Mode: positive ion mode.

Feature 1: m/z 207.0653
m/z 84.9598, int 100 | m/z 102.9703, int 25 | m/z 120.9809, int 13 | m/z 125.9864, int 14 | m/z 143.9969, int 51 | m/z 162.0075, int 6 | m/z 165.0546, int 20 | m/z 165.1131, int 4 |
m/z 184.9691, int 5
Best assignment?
Probably not a sample metabolite as such: calcium adduct ion, CaC5H15N2O4+. RT 3.4 min.

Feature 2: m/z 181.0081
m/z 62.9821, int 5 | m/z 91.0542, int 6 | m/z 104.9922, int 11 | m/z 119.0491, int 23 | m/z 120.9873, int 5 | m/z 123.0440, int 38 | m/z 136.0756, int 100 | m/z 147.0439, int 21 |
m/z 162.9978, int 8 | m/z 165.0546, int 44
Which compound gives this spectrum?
Not annotated. RT 0.3 min.

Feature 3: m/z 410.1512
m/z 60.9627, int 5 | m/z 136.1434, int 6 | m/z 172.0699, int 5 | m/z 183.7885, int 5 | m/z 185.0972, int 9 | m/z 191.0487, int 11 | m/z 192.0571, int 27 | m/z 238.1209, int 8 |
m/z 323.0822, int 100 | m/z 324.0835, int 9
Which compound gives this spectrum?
Ranked ion formulas (unconfirmed): C24H25ClNO3+, score 0.15. RT 3.0 min.
